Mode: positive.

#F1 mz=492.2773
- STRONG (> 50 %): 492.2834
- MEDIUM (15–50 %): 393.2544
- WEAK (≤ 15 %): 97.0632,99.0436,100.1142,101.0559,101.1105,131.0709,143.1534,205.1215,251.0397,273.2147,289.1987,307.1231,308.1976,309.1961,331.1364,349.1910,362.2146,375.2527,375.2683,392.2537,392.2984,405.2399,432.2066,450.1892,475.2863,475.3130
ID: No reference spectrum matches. Formula: undetermined. Mass differences fit C8H13NO5 to 289.1987. Small ions: 131.0709 C6H11O3+. Retention time: 0.8 min.

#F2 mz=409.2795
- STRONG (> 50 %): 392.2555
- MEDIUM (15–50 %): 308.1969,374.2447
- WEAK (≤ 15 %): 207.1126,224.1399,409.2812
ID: Best ion formula, uncertain: C21H37N4O4+. Estimated probability 0.89. Retention time: 0.8 min.
Structure candidates for C21H33N3O4 [M+NH4]+, most likely first: CC(C)(C)C(=O)Nc1cc(NC(=O)C(C)(C)C)c(O)c(NC(=O)C(C)(C)C)c1 (in silico): 0.17 | not listed: 0.83

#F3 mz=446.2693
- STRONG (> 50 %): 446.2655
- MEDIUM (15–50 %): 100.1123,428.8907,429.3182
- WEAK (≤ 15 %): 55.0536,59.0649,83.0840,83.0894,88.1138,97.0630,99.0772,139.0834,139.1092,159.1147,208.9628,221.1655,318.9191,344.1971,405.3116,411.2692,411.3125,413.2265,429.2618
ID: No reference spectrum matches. Formula: undetermined. Small ions: 100.1123 C6H14N+, 55.0536 C4H7+. Retention time: 0.8 min.

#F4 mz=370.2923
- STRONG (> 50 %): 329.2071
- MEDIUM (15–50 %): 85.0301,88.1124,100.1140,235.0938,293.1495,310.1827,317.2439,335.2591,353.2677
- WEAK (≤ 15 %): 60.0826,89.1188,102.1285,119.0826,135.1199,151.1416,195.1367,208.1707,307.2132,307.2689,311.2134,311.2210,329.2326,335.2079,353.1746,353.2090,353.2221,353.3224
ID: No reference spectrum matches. Formula: undetermined. Mass differences fit NH3 to 353.2677. Small ions: 102.1285 C6H16N+, 88.1124 C5H14N+. Retention time: 0.8 min.

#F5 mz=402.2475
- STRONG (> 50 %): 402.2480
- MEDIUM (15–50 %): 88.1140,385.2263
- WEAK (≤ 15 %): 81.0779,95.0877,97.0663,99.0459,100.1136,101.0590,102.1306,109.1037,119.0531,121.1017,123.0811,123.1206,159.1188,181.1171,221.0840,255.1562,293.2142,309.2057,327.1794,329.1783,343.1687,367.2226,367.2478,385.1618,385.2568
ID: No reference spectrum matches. Formula: undetermined. Small ions: 123.0811 C8H11O+, 121.1017 C9H13+. Retention time: 0.6 min.

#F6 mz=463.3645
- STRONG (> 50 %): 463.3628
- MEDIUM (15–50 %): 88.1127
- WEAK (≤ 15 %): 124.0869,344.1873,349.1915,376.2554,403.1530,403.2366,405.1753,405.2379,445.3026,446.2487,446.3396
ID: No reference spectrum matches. Candidate ion formulas, none certain: C26H47N4O3+ 0.85. The first would be C26H46N4O3 as [M+H]+. Mass differences fit NH3 to 446.3396. Small ions: 88.1127 C5H14N+. Retention time: 0.8 min.

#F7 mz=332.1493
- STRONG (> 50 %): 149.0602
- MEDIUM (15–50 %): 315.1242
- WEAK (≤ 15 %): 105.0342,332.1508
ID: [M+NH4]+ of C18H18O5, probably Diethylene glycol dibenzoate, O=C(OCCOCCOC(=O)c1ccccc1)c1ccccc1. Likely class: Benzene and substituted derivatives. Estimated probability 0.87. Retention time: 0.6 min.
Structure candidates for C18H18O5 [M+NH4]+, most likely first: Diethylene glycol dibenzoate, O=C(OCCOCCOC(=O)c1ccccc1)c1ccccc1: 0.87 | not listed: 0.13

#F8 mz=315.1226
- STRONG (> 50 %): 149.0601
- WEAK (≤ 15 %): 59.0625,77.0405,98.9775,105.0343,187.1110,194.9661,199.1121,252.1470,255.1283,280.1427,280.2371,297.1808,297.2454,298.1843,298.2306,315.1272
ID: Likely formula C18H18O5 ([M+H]+, ion C18H19O5+). A better scan would help confirm this. Estimated probability 0.75. Retention time: 0.6 min.
Structure candidates for C18H18O5 [M+H]+, most likely first: Diethylene glycol dibenzoate, O=C(OCCOCCOC(=O)c1ccccc1)c1ccccc1: 0.34 | not listed: 0.66

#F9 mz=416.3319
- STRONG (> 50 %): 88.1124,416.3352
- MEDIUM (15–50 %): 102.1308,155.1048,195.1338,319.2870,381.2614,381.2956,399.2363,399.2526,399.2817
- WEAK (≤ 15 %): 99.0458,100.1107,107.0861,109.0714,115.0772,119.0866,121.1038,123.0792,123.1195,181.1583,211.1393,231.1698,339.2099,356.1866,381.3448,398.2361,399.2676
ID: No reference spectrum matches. Formula: undetermined. Mass differences fit H2O + NH3 to 381.2956. Small ions: 119.0866 C9H11+, 107.0861 C8H11+, 88.1124 C5H14N+. Retention time: 0.8 min.

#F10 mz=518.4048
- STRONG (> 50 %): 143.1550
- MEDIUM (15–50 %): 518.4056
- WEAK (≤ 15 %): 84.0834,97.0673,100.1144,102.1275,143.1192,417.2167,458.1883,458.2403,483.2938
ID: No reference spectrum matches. Formula: undetermined. Small ions: 143.1550 C8H19N2+, 143.1192 C7H15N2O+. Retention time: 0.6 min.

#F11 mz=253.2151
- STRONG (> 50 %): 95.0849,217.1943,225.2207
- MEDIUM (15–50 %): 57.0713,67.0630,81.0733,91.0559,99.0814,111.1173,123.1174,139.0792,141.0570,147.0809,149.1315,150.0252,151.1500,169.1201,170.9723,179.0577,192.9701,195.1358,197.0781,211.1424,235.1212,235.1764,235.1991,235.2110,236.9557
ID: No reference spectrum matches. Formula: undetermined. Mass differences fit CO to 225.2207, 2 H2O to 217.1943. Small ions: 123.1174 C9H15+, 111.1173 C8H15+, 99.0814 C6H11O+. Retention time: 0.7 min.

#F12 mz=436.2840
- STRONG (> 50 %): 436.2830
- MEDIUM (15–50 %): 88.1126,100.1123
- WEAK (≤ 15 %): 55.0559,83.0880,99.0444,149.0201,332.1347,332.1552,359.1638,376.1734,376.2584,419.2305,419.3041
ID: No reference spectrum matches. Candidate ion formulas, none certain: C28H38NO3+ 0.46. Small ions: 100.1123 C6H14N+, 88.1126 C5H14N+. Retention time: 0.8 min.

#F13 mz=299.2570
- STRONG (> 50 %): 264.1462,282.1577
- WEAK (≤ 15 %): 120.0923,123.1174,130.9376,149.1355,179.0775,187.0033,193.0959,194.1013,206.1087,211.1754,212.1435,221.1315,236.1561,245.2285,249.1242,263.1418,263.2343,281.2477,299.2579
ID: Best ion formula, uncertain: C18H35O3+. A better scan would help confirm this. Some main peaks are unassigned, so the spectrum may be mixed. Retention time: 0.8 min.

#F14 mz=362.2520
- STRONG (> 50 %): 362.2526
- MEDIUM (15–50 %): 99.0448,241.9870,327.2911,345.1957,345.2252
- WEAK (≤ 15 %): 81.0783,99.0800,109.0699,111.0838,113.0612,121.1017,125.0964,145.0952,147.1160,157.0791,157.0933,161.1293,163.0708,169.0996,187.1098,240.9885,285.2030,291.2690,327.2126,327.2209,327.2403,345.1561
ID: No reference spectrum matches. Formula: undetermined. Mass differences fit NH3 to 345.2252. Small ions: 121.1017 C9H13+, 99.0448 C5H7O2+. Retention time: 0.8 min.

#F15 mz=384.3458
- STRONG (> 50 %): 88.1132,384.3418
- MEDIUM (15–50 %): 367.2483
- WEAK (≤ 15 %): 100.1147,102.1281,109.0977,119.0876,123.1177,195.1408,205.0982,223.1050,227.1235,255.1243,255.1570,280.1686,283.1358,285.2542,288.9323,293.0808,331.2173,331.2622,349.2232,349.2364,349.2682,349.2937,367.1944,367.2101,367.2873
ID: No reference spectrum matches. Candidate ion formulas, none certain: C23H46NO3+ 0.10. Small ions: 123.1177 C9H15+, 102.1281 C6H16N+, 88.1132 C5H14N+. Retention time: 0.8 min.

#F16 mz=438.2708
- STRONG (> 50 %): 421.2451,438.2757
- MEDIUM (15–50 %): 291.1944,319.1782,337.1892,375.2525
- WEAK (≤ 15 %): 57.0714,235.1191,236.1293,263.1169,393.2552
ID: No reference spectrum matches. Formula: undetermined. Mass differences fit NH3 to 421.2451. Retention time: 0.8 min.

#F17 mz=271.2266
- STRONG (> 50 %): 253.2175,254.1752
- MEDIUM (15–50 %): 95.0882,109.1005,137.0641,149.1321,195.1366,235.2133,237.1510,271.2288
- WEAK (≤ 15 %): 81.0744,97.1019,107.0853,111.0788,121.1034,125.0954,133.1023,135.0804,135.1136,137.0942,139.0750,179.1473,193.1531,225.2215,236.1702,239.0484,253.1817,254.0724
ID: Best ion formula, uncertain: C16H31O3+. Some main peaks are unassigned, so the spectrum may be mixed. Retention time: 0.6 min.

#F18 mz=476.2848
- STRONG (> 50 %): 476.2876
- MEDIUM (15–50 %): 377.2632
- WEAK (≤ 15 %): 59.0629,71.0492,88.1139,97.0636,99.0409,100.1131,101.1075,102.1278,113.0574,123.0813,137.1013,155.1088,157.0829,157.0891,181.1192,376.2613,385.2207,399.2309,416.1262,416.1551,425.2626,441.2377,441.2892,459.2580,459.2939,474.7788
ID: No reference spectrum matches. Formula: undetermined. Mass differences fit NH3 to 459.2580. Small ions: 123.0813 C8H11O+, 102.1278 C6H16N+, 101.1075 C5H13N2+, 100.1131 C6H14N+. Retention time: 0.7 min.

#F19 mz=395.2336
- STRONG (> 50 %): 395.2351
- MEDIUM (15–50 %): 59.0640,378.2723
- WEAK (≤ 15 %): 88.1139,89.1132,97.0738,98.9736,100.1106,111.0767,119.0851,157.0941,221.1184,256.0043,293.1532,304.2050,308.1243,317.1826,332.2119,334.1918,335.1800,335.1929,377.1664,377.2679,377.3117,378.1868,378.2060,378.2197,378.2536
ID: Ion formula C24H31N2O3+; adduct and structure open. This ion alone may not settle the call. Retention time: 0.8 min.

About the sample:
Sample origin: Mus musculus
Study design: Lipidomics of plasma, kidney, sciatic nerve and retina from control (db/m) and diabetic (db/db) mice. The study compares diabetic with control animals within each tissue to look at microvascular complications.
Health: diabetic
Material: plasma
Genotype: db/db
Enos background: +/+
Title: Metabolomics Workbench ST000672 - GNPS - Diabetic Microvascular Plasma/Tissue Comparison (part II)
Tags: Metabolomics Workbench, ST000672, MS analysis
